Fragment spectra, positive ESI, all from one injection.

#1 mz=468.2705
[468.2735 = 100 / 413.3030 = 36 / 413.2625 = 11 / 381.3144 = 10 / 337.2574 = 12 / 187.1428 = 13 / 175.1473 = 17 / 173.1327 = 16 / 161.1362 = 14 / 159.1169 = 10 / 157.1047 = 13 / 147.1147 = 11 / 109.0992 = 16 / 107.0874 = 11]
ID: Small ions: 173.1327 C13H17+, 159.1169 C12H15+. No confident formula. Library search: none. tR 284 s.

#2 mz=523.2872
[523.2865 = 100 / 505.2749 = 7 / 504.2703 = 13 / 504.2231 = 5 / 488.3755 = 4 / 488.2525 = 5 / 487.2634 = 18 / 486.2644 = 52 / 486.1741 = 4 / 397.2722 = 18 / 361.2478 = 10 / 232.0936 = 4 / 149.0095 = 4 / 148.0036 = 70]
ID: Losses from the precursor: 2 H2O to 487.2634. Likely Taurodeoxycholic acid, CC(CCC(=O)NCCS(=O)(=O)O)C1CCC2C3CCC4CC(O)CCC4(C)C3CC(O)C12C or a close isomer (C26H45NO6S, [M+Na]+). Likely class: Steroids and steroid derivatives. The selected precursor is its M+1 isotope peak. Estimated probability 0.77. tR 287 s.

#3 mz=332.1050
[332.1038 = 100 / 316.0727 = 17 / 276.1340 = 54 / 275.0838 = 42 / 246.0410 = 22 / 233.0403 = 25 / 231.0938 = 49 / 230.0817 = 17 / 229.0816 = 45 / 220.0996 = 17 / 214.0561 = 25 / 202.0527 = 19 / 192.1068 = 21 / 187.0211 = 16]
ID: No confident formula. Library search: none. tR 288 s.

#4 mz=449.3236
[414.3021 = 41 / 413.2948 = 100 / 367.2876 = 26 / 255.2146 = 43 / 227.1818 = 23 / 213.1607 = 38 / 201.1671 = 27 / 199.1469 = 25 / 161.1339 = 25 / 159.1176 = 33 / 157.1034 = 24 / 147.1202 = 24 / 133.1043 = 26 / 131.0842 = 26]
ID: Peaks explained: 159.1176 C12H15+, 131.0842 C10H11+. Ion formula C27H45O5+; adduct and structure open. Some main peaks are unassigned, so the spectrum may be mixed. tR 290 s.

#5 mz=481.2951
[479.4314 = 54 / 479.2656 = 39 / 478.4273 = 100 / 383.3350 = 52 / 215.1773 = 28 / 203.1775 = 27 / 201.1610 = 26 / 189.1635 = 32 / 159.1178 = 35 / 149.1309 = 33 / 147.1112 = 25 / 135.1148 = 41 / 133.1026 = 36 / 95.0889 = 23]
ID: Ion formula probably C27H45O5S+. A better scan would help confirm this. Some main peaks are unassigned, so the spectrum may be mixed. tR 293 s.

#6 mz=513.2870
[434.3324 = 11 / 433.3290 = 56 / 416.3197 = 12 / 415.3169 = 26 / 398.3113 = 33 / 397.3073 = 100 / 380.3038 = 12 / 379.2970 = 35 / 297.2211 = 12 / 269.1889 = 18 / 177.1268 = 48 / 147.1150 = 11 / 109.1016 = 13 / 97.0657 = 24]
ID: Losses from the precursor: SO3 to 433.3290. Fragments: 433.3290 C27H45O4+, 415.3169 C27H43O3+, 269.1889 C19H25O+, 177.1268 C12H17O+, 109.1016 C8H13+, 97.0657 C6H9O+. Ion formula C27H45O7S+; adduct and structure open. Some main peaks are unassigned, so the spectrum may be mixed. tR 297 s.

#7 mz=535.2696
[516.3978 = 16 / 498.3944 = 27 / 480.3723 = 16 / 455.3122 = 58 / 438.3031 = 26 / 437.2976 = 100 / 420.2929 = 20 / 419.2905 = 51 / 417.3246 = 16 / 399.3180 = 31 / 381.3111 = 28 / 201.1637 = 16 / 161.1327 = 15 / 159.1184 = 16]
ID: Losses from the precursor: SO3 to 455.3122. Ion formula C27H44NaO7S+; adduct and structure open. This ion alone may not settle the call. Some main peaks are unassigned, so the spectrum may be mixed. tR 299 s.

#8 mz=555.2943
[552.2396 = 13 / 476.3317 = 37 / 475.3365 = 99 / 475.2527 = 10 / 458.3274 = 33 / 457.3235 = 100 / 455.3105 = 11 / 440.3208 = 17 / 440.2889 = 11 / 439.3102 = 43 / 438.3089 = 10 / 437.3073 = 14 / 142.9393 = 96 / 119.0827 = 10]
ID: Losses from the precursor: SO3 to 475.3365. Assigned ions: 475.3365 C27H48NaO5+, 142.9393 C2NaO4S+. Likely formula C27H48O8S ([M+Na]+, ion C27H48NaO8S+). Likely class: Steroids and steroid derivatives. Estimated probability 0.78. tR 299 s.

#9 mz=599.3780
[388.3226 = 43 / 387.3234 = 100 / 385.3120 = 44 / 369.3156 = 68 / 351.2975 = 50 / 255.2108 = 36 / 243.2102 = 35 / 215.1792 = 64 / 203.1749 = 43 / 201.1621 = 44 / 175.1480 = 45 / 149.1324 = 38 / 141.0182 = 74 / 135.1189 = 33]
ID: Assigned ions: 387.3234 C26H43O2+, 141.0182 C6H5O4+. Likely formula C32H54O10 ([M+H]+, ion C32H55O10+). Likely class: Steroids and steroid derivatives. Estimated probability 0.76. tR 300 s.

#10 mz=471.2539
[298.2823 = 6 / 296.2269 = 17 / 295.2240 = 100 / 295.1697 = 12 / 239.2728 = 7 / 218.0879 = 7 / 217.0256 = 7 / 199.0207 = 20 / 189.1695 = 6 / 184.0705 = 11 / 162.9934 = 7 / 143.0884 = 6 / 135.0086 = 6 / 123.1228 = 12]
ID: Ion formula probably C26H40KO5+. This ion alone may not settle the call. Estimated probability 0.71. tR 305 s.

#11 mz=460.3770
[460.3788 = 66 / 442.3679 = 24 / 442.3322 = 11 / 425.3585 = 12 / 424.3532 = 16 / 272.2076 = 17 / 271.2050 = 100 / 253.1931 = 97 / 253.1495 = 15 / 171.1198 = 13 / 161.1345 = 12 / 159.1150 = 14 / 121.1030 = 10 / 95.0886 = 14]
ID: Losses from the precursor: H2O to 442.3679, 2 H2O to 424.3532. Assigned ions: 442.3679 C29H48NO2+, 271.2050 C19H27O+, 253.1931 C19H25+. Ion formula probably C29H50NO3+. Likely class: Steroids and steroid derivatives. Estimated probability 0.84. tR 306 s.
Structure candidates for C29H46O3 [M+NH4]+, most likely first: 19% Testosterone decanoate, CCCCCCCCCC(=O)OC1CCC2C3CCC4=CC(=O)CCC4(C)C3CCC12C; 5% CCCCCCCCCC(=O)OC1CCC2(C)C(=CCC3C4CCC(=O)C4(C)CCC32)C1; 76% none of these

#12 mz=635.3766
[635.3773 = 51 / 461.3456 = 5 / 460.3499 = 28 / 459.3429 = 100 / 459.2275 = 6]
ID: Losses from the precursor: C6H8O6 to 459.3429. Likely formula C33H56O10 ([M+Na]+, ion C33H56NaO10+). Likely class: Steroids and steroid derivatives. Estimated probability 0.90. tR 307 s.
Structure candidates for C33H56O10 [M+Na]+, most likely first: 17% cholestane-3,7,12,25-tetrol-3-glucuronide, CC(CCCC(C)(C)O)C1CCC2C3C(O)CC4CC(OC5OC(C(=O)O)C(O)C(O)C5O)CCC4(C)C3CC(O)C12C; 3% CC(C)CC(CC(C)C1CCC2C3C(O)CC4CC(O)CCC4(C)C3CC(O)C12C)OC1OC(C(=O)O)C(O)C(O)C1O; 80% none of these

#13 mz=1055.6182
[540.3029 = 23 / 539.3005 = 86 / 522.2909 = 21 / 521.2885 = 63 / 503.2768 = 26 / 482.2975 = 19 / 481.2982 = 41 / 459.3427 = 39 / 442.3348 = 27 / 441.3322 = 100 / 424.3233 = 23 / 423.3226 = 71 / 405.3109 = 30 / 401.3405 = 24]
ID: Ion formula probably C54H96NaO14S2+. Estimated probability 0.69. tR 318 s.

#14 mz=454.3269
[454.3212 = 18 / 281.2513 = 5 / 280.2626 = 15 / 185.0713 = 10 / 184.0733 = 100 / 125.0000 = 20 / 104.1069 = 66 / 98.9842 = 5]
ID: Main product ions: 184.0733 C5H15NO4P+, 125.0000 C2H6O4P+, 104.1069 C5H14NO+. Likely the lipid LPC O-14:0 (C22H48NO6P, [M+H]+). Estimated probability 0.76. tR 331 s.

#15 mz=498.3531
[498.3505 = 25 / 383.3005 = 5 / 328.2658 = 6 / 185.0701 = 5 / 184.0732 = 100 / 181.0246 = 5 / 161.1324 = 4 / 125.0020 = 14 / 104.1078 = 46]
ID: [M+H]+ of C24H52NO7P; a weak lead is 1-O-(1-hydroxyhexadecyl)-glycero-3-phosphocholine, CCCCCCCCCCCCCCCC(O)OCC(O)COP(=O)([O-])OCC[N+](C)(C)C or something close to it. Likely class: Glycerophospholipids. Estimated probability 0.51. tR 333 s.
Structure candidates for C24H52NO7P [M+H]+, most likely first: 51% 1-O-(1-hydroxyhexadecyl)-glycero-3-phosphocholine, CCCCCCCCCCCCCCCC(O)OCC(O)COP(=O)([O-])OCC[N+](C)(C)C; 4% CCCCCCCCCCCCCCCCOOCC(O)COP(=O)([O-])OCC[N+](C)(C)C; 45% none of these

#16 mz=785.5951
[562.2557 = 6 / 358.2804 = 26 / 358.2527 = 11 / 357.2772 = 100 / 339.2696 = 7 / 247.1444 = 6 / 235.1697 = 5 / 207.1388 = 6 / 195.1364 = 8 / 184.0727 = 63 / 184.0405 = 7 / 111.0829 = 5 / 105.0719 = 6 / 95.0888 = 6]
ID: No confident formula. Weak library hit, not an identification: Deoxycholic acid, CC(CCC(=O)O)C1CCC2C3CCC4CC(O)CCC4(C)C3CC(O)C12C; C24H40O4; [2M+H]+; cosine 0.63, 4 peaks. tR 335 s.

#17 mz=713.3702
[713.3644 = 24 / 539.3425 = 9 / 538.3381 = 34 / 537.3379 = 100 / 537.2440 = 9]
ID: Losses from the precursor: C6H8O6 to 537.3379. No confident formula. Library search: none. tR 336 s.

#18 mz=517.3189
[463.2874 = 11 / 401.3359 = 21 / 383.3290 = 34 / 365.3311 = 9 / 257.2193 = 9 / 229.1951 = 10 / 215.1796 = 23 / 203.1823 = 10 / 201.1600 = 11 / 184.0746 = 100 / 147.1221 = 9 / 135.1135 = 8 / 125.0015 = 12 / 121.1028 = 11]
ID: Losses from the precursor: 3 H2O to 463.2874. No confident formula. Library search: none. tR 339 s.

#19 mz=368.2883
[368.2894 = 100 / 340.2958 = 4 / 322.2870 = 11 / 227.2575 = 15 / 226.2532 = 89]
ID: Candidate ion formulas, none certain: C20H38N3O3+ (score 0.15, explains 63%). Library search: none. tR 340 s.

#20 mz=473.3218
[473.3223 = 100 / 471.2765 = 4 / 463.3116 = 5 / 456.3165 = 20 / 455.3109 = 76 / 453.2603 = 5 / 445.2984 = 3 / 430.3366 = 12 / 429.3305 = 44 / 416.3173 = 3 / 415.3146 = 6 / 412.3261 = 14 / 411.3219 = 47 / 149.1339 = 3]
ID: Losses from the precursor: H2O to 455.3109, CO2 to 429.3305. Ion formula probably C27H46NaO5+. A better scan would help confirm this. Estimated probability 0.79. tR 341 s.
Structure candidates for C27H46O5 [M+Na]+, most likely first: 24% trihydroxycholestanoic acid, CC(CCCC(C)C1CCC2C3C(O)CC4CC(O)CCC4(C)C3CC(O)C12C)C(=O)O; 76% none of these

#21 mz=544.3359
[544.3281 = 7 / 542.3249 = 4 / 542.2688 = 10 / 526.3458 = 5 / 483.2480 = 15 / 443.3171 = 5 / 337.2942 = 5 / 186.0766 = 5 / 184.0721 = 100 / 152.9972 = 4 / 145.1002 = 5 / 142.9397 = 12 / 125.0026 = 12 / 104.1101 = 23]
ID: Fragments: 443.3171 C28H43O4+, 184.0721 C5H15NO4P+, 145.1002 C11H13+. Likely formula C28H50NO7P ([M+H]+, ion C28H51NO7P+). Likely class: Glycerophospholipids. Estimated probability 0.76. tR 347 s.

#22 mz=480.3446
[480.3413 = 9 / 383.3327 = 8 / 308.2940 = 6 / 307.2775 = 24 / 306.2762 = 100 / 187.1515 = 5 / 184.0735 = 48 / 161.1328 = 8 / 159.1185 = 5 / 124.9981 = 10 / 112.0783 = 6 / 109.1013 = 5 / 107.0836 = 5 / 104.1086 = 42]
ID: Assigned ions: 184.0735 C5H15NO4P+, 161.1328 C12H17+, 124.9981 C2H6O4P+. Ion formula probably C24H51NO6P+. tR 349 s.

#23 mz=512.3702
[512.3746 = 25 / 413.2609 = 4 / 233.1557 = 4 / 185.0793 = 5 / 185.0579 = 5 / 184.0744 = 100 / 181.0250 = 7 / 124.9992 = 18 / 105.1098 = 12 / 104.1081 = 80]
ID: Main product ions: 124.9992 C2H6O4P+, 104.1081 C5H14NO+. Likely formula C25H54NO7P ([M+H]+, ion C25H55NO7P+). tR 351 s.

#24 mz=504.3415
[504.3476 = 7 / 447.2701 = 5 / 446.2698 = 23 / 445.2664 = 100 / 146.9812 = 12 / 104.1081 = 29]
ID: Losses from the precursor: C3H9N to 445.2664. Fragment formulas: 445.2664 C21H43NaO6P+, 146.9812 C2H5NaO4P+, 104.1081 C5H14NO+. Tentatively the lipid LPC O-16:0 (C24H52NO6P, [M+Na]+). Estimated probability 0.61. tR 361 s.

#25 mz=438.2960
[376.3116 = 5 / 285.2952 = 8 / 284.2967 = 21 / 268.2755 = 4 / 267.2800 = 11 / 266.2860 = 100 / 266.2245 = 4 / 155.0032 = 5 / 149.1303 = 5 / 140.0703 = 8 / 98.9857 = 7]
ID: Main product ions: 284.2967 C18H38NO+, 266.2860 C18H36N+. Likely formula C21H44NO6P ([M+H]+, ion C21H45NO6P+). Likely class: Glycerophospholipids. Estimated probability 0.88. tR 361 s.

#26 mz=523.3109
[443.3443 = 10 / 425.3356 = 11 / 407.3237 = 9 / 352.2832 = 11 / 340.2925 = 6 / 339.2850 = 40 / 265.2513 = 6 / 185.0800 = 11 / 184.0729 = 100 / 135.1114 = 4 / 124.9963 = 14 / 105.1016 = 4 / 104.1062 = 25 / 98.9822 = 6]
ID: Losses from the precursor: HPO3 to 443.3443, H3PO4 to 425.3356. Small ions: 104.1062 C5H14NO+. Possible markers: 104.1062 (choline). No confident formula. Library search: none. tR 365 s.

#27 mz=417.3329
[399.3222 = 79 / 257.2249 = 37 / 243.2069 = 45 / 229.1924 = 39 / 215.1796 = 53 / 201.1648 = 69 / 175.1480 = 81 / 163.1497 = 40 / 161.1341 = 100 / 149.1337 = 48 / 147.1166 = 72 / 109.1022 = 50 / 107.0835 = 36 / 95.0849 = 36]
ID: Losses from the precursor: H2O to 399.3222. Main product ions: 399.3222 C27H43O2+, 201.1648 C15H21+, 175.1480 C13H19+, 147.1166 C11H15+. Ion formula C27H45O3+; adduct and structure open. Likely class: Steroids and steroid derivatives. Estimated probability 1.00. tR 383 s.
Structure candidates, most likely first: 15% 3beta,7beta-Dihydroxy-5beta-cholestan-26-oic acid, CC(CCCC(C)C1CCC2C3C(O)CC4CC(O)CCC4(C)C3CCC12C)C(=O)O as [M+H-H2O]+; 5% 3beta,12alpha-Dihydroxy-5beta-cholestan-26-oic acid, CC(CCCC(C)C1CCC2C3CCC4CC(O)CCC4(C)C3CC(O)C12C)C(=O)O as [M+H-H2O]+; 4% 3-hydroxy-5-cholestenoic acid, CC(CCCC(C)C1CCC2C3CC=C4CC(O)CCC4(C)C3CCC12C)C(=O)O as [M+H]+; 76% none of these

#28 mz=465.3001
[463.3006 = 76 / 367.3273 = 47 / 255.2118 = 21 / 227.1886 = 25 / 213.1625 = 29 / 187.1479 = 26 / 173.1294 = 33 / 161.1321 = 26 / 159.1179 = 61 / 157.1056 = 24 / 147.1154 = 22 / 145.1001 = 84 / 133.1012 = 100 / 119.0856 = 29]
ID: Small ions: 133.1012 C10H13+, 119.0856 C9H11+. No confident formula. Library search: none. tR 385 s.

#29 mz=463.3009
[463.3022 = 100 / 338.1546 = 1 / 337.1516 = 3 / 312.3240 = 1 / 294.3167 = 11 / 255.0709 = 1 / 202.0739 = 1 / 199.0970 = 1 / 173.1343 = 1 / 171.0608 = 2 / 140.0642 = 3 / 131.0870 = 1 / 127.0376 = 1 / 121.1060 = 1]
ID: Ion formula C25H44NaO6+; adduct and structure open. This ion alone may not settle the call. tR 390 s.

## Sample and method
Source given for the study: animalia
Instrument: maXis
Preparation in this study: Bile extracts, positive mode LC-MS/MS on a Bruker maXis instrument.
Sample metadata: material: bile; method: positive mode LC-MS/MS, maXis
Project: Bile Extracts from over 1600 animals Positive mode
Tags: Bile Acids, Animals, Bile Salts
